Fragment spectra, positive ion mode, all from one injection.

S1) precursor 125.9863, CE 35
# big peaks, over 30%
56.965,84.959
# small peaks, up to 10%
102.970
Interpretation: Reads as calcium adduct ion (CaC3H4NO2+). RT = 57 s

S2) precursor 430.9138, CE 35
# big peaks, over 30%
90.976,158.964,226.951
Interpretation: Reads as salt cluster ion (C6H6O12Na7+). RT = 61 s

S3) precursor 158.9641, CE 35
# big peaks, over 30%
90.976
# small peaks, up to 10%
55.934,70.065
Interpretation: Reads as inorganic or metal-containing ion. RT = 62 s

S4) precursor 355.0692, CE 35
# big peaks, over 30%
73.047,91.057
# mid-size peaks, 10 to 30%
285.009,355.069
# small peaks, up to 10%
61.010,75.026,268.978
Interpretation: Reads as siloxane background ion. RT = 66 s

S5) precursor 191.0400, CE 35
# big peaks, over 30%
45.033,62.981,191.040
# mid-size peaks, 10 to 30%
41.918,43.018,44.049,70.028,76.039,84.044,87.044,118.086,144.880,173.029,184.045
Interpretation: Losses from the precursor: H2O to 173.029. RT = 66 s

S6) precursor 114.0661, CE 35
# big peaks, over 30%
44.049 [C2H6N+ loss of C2H2N2O]
# mid-size peaks, 10 to 30%
114.066 [precursor]
# small peaks, up to 10%
43.029
Interpretation: [M+H]+ of C4H7N3O; probably Creatinine, CN1CC(=O)NC1=N or a near isomer. RT = 67 s.
Possible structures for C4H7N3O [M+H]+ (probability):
- Creatinine, CN1CC(=O)NC1=N 0.35
- not listed 0.65

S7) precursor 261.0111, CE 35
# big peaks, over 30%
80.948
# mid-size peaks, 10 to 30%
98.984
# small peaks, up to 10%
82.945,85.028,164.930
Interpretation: Reads as inorganic or metal-containing ion. RT = 68 s

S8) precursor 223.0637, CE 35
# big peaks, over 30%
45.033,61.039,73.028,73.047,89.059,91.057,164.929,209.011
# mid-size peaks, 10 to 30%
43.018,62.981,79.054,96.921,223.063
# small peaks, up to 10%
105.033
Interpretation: Not annotated. RT = 68 s

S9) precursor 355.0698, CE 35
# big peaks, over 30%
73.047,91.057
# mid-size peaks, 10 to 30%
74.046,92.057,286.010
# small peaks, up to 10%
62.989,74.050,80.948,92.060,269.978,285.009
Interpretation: Reads as siloxane background ion. This scan alone may not settle the call. RT = 68 s

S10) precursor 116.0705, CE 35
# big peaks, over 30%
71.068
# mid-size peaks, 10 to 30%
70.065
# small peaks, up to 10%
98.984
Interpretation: Ion C5H10NO2+, likely [M+H]+ of C5H9NO2; structure open. Some main peaks are unassigned, so the spectrum may be mixed. RT = 69 s

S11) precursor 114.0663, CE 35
# big peaks, over 30%
44.049 [C2H6N+ loss of C2H2N2O]
# mid-size peaks, 10 to 30%
114.066 [precursor]
# small peaks, up to 10%
43.029,63.900,73.047
Interpretation: Ion C4H8N3O+, likely [M+H]+ of C4H7N3O; structure open. RT = 70 s.
Possible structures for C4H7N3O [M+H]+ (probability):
- Creatinine, CN1CC(=O)NC1=N 0.44
- not listed 0.56

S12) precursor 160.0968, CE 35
# big peaks, over 30%
58.065 [C3H8N+],88.075 [C4H10NO+ loss of C3H4O2],160.096 [precursor]
# mid-size peaks, 10 to 30%
44.049 [C2H6N+],56.942,70.065 [C4H8N+ loss of C3H6O3],83.073,98.096 [C6H12N+ loss of CH2O3],100.075 [C5H10NO+ loss of C2H4O2]
# small peaks, up to 10%
45.033 [C2H5O+],56.049 [C3H6N+],72.937,113.963,118.065
Interpretation: [M+H]+ of C7H13NO3; a weak lead is Betonicine, C[N+]1(C)CC(O)CC1C(=O)[O-] or something close to it. The spectrum may be mixed. RT = 70 s.
Possible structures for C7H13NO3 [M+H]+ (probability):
- Betonicine, C[N+]1(C)CC(O)CC1C(=O)[O-] 0.32
- not listed 0.68

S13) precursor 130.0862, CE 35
# big peaks, over 30%
84.080 [C5H10N+ loss of CH2O2]
# small peaks, up to 10%
42.034 [C2H4N+ loss of C4H8O2],82.065,84.044 [C4H6NO+ loss of C2H6O],130.086 [precursor]
Interpretation: Ion C6H12NO2+, likely [M+H]+ of C6H11NO2; structure open. Likely class: Carboxylic acids and derivatives. RT = 71 s.
Possible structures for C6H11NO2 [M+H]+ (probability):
- Pipecolic acid, O=C(O)C1CCCCN1 0.11
- N-Methyl-L-proline, CN1CCCC1C(=O)O 0.04
- not listed 0.85

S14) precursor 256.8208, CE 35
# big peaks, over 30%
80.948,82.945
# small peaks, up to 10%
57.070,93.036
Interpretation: Reads as inorganic or metal-containing ion. RT = 71 s

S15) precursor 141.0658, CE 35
# big peaks, over 30%
43.018 [C2H3O+ loss of C4H6N2O],55.054 [C4H7+ loss of C2H2N2O2],68.049 [C4H6N+ loss of C2H3NO2],69.033 [C4H5O+ loss of C2H4N2O],87.091,97.076 [C5H9N2+ loss of CO2]
# mid-size peaks, 10 to 30%
41.038 [C3H5+],42.034 [C2H4N+ loss of C4H5NO2],44.049 [C2H6N+ loss of C4H3NO2],55.018 [C3H3O+ loss of C3H6N2O],56.049 [C3H6N+ loss of C3H3NO2],69.070 [C5H9+ loss of CN2O2],82.945,97.064
Interpretation: Ion C6H9N2O2+, likely [M+H]+ of C6H8N2O2; structure open. RT = 71 s

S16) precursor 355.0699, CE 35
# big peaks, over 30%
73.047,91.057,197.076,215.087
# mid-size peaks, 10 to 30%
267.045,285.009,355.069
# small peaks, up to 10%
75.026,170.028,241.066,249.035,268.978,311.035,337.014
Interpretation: Reads as siloxane background ion. RT = 71 s

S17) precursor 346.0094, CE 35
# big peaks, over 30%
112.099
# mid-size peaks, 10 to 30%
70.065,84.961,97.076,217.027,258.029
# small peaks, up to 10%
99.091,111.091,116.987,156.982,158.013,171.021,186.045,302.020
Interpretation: Reads as metal adduct ion. RT = 72 s

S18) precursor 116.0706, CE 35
# big peaks, over 30%
70.065 [C4H8N+ loss of CH2O2]
# small peaks, up to 10%
116.070 [precursor]
Interpretation: [M+H]+ of C5H9NO2; probably Proline, O=C(O)C1CCCN1 or a near isomer. Likely class: Carboxylic acids and derivatives. RT = 72 s.
Possible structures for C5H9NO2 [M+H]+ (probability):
- Proline, O=C(O)C1CCCN1 0.49
- not listed 0.51

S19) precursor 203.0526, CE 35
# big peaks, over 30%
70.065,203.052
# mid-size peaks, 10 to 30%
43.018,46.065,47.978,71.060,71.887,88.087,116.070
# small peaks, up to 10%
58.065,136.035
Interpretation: Unknown. RT = 73 s

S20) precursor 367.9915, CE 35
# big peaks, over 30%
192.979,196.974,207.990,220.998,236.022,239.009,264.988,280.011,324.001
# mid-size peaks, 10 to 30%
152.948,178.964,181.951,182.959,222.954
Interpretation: Reads as iron adduct ion (FeC9H14NO11+). RT = 73 s

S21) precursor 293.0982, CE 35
# big peaks, over 30%
132.065 [C5H10NO3+],133.069,160.060 [C6H10NO4+ (piece *CCN(CC(=O)O)CC(=O)O)],161.064
# mid-size peaks, 10 to 30%
60.044 [C2H6NO+],74.060 [C3H8NO+],86.060 [C4H8NO+],87.063,88.039 [C3H6NO2+],102.055 [C4H8NO2+],114.055 [C5H8NO2+],115.058
# small peaks, up to 10%
56.049 [C3H6N+],75.063
Interpretation: [M+H]+ of C10H16N2O8, probably EDTA, O=C(O)CN(CCN(CC(=O)O)CC(=O)O)CC(=O)O. Likely class: Carboxylic acids and derivatives. RT = 73 s.
Possible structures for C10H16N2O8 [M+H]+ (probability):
- EDTA, O=C(O)CN(CCN(CC(=O)O)CC(=O)O)CC(=O)O 0.73
- not listed 0.27

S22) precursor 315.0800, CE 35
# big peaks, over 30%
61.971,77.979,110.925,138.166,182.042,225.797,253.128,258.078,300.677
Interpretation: The ion is C10H16N2NaO8+. Another ion of the same compound would help confirm this. Some main peaks are unassigned, so the spectrum may be mixed. RT = 73 s

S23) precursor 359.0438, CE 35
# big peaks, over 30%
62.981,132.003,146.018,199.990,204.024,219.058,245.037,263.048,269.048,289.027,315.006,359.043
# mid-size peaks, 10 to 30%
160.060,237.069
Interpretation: Tentative formulas, best first: C9H12N4NaO10+ (86% of fragment height). The first would be C9H12N4O10 as [M+Na]+. Under C9H12N4NaO10+: main product ions: 315.006 C8H8N2NaO10+, 289.027 C7H10N2NaO9+, 269.048 C7H10N4NaO6+, 263.048 C6H12N2NaO8+, 245.037 C6H10N2NaO7+, 204.024 C5H6N3O6+, 199.990 C3H3N3NaO6+, 160.060 C6H10NO4+, 146.018 C3H4N3O4+. RT = 73 s

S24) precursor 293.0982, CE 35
# big peaks, over 30%
86.060 [C4H8NO+],132.065 [C5H10NO3+],133.069,134.070,160.060 [C6H10NO4+ (piece *CCN(CC(=O)O)CC(=O)O)],162.064
# mid-size peaks, 10 to 30%
74.060 [C3H8NO+],101.850,102.055 [C4H8NO2+],173.963,182.806
Interpretation: [M+H]+ of C10H16N2O8, probably EDTA, O=C(O)CN(CCN(CC(=O)O)CC(=O)O)CC(=O)O. Likely class: Carboxylic acids and derivatives. RT = 74 s.
Possible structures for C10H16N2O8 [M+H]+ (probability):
- EDTA, O=C(O)CN(CCN(CC(=O)O)CC(=O)O)CC(=O)O 0.74
- CC(N(CC(=O)O)CC(=O)O)N(CC(=O)O)CC(=O)O 0.03
- not listed 0.23

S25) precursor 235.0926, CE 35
# big peaks, over 30%
56.049 [C3H6N+],86.096 [C5H12N+],102.055 [C4H8NO2+]
# mid-size peaks, 10 to 30%
86.060 [C4H8NO+],132.065 [C5H10NO3+],160.060 [C6H10NO4+ loss of C2H5NO2]
# small peaks, up to 10%
58.065 [C3H8N+],60.044 [C2H6NO+],74.060 [C3H8NO+],88.039 [C3H6NO2+],114.055 [C5H8NO2+],189.087,235.093 [precursor]
Interpretation: Tentatively Ethylenediaminetriacetic acid, O=C(O)CNCCN(CC(=O)O)CC(=O)O (C8H14N2O6, [M+H]+). Likely class: Carboxylic acids and derivatives. RT = 74 s.
Possible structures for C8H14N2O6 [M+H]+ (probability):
- Ethylenediaminetriacetic acid, O=C(O)CNCCN(CC(=O)O)CC(=O)O 0.68
- not listed 0.32

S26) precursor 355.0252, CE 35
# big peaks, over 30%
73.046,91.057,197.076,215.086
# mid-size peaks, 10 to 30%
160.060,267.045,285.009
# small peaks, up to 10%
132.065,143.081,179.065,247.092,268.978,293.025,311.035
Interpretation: Unknown. The spectrum may be mixed. RT = 74 s

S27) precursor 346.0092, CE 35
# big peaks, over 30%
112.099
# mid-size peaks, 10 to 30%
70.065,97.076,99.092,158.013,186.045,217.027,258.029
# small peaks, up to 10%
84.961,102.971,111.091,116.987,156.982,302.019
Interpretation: Reads as metal adduct ion. RT = 75 s

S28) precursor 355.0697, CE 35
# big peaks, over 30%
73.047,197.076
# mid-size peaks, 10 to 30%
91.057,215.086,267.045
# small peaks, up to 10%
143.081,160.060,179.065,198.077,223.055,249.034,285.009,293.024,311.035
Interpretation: No confident match or formula. RT = 75 s

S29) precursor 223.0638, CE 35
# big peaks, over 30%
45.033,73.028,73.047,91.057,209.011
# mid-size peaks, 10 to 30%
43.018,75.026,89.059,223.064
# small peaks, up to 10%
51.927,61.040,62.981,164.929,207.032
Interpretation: Reads as metal adduct ion. This scan alone may not settle the call. RT = 75 s

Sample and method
Source: Homo sapiens
MS platform: Thermo Orbitrap Fusion Lumos Tribrid
Sample: material: bone marrow serum; method: reversed-phase positive; treatment: CD19 CAR T cell therapy; time: day 28 after CAR T infusion; clinical group: leukemia, short-term responder to CD19 CAR T therapy; sample source: Bone marrow serum
Data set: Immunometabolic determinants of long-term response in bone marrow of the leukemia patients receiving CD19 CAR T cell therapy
